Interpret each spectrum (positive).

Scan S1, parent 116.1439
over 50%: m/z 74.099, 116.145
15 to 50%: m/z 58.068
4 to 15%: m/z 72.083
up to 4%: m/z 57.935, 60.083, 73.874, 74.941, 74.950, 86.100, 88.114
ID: Best ion formula, uncertain: C7H18N+. Much of the strong signal is not assigned to this ion. Elutes at 8.4 min.

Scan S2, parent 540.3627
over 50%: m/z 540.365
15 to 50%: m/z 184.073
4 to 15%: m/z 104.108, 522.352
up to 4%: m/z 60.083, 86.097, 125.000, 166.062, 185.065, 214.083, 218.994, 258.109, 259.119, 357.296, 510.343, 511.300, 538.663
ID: C26H55NO8P+; most likely C26H54NO8P as [M+H]+. No structure assigned. Class: Glycerophospholipids. Confidence 0.91. Elutes at 8.4 min.
Annotated peaks: 86.097: C5H12N+; 104.108: C5H14NO+; 125.000: C2H6O4P+; 166.062: C5H13NO3P+; 184.073: C5H15NO4P+; 540.365: precursor

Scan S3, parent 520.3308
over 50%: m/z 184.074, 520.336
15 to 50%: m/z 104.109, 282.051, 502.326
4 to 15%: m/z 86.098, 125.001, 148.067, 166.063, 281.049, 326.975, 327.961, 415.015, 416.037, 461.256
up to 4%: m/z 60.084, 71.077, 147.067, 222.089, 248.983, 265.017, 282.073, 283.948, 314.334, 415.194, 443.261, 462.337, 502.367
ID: Losses from the precursor: H2O to 502.326. By mass alone: 104.109 C5H14NO+, 86.098 C5H12N+. Commonly read as 104.109 (choline), though other structures fit. Elutes at 8.5 min.

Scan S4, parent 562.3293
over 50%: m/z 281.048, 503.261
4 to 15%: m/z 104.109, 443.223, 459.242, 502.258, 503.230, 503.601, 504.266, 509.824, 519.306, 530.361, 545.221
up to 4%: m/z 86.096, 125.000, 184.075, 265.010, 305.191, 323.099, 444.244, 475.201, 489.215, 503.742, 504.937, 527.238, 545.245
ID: Losses from the precursor: C3H9N to 503.261. By mass alone: 104.109 C5H14NO+. Elutes at 8.5 min.

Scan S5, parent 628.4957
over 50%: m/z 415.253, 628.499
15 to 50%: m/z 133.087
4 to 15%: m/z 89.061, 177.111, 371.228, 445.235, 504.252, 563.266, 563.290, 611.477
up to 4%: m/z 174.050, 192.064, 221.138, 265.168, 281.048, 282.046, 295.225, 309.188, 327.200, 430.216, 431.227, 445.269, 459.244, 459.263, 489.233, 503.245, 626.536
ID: C32H70NO10+; most likely C32H66O10 as [M+NH4]+. No structure assigned. Confidence 0.87. Elutes at 8.5 min.
Ranked candidates for C32H66O10 [M+NH4]+: CCCCCCCCCCCCCCOCCOCCOCCOCCOCCOCCOCCOCCOCCO, p=0.39; CCCCCCCCCCCCC(C)OCCOCCOCCOCCOCCOCCOCCOCCOCCO (in silico), p=0.04; other, p=0.57
Annotated peaks: 89.061: C4H9O2+; 133.087: C6H13O3+; 221.138: C10H21O5+; 371.228: C16H35O9+; 415.253: C18H39O10+; 611.477: C32H67O10+ loss of NH3; 628.499: precursor

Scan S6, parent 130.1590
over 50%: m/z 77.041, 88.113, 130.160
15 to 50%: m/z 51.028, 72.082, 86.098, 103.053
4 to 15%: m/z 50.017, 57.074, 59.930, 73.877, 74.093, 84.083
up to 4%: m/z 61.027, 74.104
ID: Best ion formula, uncertain: C8H20N+. Class: Organonitrogen compounds. Confidence 0.79. Elutes at 8.5 min.
Annotated peaks: 72.082: C4H10N+ loss of C4H10; 86.098: C5H12N+ loss of C3H8; 88.113: C5H14N+ loss of C3H6; 130.160: precursor

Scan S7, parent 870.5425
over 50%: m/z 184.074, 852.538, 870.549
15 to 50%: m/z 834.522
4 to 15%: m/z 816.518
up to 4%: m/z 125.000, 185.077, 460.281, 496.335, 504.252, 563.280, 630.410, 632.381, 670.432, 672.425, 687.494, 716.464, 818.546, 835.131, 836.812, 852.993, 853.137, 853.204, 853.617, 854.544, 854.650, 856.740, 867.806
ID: Losses from the precursor: H2O to 852.538, 3 H2O to 816.518. Elutes at 8.5 min.

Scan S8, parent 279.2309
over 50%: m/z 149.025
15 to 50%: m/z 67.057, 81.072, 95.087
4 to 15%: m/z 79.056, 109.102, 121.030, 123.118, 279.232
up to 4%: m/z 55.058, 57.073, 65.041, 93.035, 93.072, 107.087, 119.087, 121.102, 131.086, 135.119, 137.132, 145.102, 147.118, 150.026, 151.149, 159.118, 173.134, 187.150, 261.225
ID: By mass alone: 123.118 C9H15+, 109.102 C8H13+, 95.087 C7H11+. Elutes at 8.5 min.

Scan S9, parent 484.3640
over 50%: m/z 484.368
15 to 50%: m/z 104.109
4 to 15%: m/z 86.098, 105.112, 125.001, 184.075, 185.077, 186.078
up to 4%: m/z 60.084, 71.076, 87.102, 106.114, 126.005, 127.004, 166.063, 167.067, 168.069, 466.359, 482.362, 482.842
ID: Best ion formula, uncertain: C24H53NO6P+. The selected precursor is its M+2 isotope peak. Elutes at 8.5 min.

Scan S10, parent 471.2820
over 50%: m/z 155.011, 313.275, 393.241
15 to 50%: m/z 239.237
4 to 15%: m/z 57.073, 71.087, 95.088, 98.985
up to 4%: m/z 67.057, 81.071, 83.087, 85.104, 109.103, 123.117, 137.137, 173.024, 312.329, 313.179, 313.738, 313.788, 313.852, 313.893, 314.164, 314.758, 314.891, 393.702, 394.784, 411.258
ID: Losses from the precursor: C6H6 to 393.241. Formula candidates: C25H44O6P+ (75% of fragment height). Elutes at 8.5 min.

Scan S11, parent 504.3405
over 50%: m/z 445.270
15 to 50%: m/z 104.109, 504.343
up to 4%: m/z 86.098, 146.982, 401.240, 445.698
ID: Tentatively the lipid LPC O-16:0 (C24H52NO6P, [M+Na]+). Confidence 0.63. Elutes at 8.5 min.
Annotated peaks: 104.109: C5H14NO+; 445.270: C21H43NaO6P+ loss of C3H9N; 504.343: precursor

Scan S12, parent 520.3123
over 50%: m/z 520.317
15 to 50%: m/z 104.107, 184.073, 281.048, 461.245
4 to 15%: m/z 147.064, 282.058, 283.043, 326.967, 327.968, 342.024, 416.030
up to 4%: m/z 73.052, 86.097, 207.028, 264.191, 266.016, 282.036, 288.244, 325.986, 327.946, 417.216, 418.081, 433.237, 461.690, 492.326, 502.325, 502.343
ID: Best ion formula, uncertain: C24H52KNO6P+. Another ion of the same compound would help confirm this. Elutes at 8.5 min.

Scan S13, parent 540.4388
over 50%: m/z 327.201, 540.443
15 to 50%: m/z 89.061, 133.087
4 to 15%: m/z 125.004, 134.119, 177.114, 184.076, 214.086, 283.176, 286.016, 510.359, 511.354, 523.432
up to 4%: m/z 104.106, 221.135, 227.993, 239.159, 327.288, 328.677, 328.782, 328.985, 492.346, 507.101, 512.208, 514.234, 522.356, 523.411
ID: Best ion formula, uncertain: C35H58NO3+. Elutes at 8.6 min.

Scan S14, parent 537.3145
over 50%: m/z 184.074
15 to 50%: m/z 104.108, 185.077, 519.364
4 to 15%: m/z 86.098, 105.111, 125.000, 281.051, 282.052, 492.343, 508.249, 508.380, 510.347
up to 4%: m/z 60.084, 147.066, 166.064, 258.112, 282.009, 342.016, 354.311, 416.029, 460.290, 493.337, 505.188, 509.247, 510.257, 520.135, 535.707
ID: By mass alone: 104.108 C5H14NO+, 86.098 C5H12N+. Commonly read as 104.108 (choline), though other structures fit. Elutes at 8.6 min.

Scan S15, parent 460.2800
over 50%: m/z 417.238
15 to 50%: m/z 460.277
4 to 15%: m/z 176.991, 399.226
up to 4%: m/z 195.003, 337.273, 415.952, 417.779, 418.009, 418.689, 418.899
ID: Tentatively the lipid LPE O-16:1 (C21H44NO6P, [M+Na]+). Confidence 0.53. Elutes at 8.6 min.
Annotated peaks: 399.226: C19H37NaO5P+ loss of C2H7NO; 417.238: C19H39NaO6P+ loss of C2H5N; 460.277: precursor

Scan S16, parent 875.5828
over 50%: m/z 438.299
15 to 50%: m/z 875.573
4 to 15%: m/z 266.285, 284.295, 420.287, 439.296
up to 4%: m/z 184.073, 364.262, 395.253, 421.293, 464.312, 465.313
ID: Probably LPE O-16:1, C21H44NO6P, as [2M+H]+. Another ion of the same compound would help confirm this. Confidence 0.72. Elutes at 8.6 min.
Annotated peaks: 266.285: C18H36N+; 284.295: C18H38NO+; 420.287: C21H43NO5P+

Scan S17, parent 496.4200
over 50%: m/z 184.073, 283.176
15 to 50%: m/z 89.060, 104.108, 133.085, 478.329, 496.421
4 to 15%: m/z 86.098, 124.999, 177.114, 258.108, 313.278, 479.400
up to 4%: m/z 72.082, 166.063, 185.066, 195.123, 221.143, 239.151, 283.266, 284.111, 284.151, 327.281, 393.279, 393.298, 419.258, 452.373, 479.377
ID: By mass alone: 104.108 C5H14NO+, 89.060 C4H9O2+, 86.098 C5H12N+. Commonly read as 104.108 (choline), 89.060 (polyethylene glycol unit), though other structures fit. Elutes at 8.6 min.

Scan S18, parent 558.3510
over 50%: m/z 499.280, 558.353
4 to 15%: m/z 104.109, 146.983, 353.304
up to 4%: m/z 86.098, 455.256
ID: Probably LPC 19:1, C27H54NO7P, as [M+Na]+. Confidence 0.84. Elutes at 8.6 min.
Annotated peaks: 104.109: C5H14NO+; 146.983: C2H5NaO4P+; 499.280: C24H45NaO7P+ loss of C3H9N; 558.353: precursor

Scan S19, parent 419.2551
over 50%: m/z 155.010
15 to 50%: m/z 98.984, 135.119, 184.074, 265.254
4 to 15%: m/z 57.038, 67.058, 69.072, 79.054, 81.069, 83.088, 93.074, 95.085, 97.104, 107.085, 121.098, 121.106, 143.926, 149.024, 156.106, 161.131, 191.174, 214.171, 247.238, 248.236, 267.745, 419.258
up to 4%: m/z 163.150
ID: Ion formula C21H40O6P+; adduct and structure open. Class: Glycerophospholipids. Confidence 0.95. Elutes at 8.7 min.
Annotated peaks: 69.072: C5H9+; 79.054: C6H7+; 81.069: C6H9+; 95.085: C7H11+; 98.984: H4O4P+; 107.085: C8H11+; 135.119: C10H15+; 149.024: C8H5O3+; 155.010: C3H8O5P+; 265.254: C18H33O+ loss of C3H7O5P; 419.258: precursor

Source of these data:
Sample origin: Homo sapiens
Acquired on: Q-Tof Premier
Study design: Serum metabolomics of human samples analysed by LC-MS on a Q-Tof Premier.
Material: serum
Method: Q-Tof Premier
Title: serum metabolomics
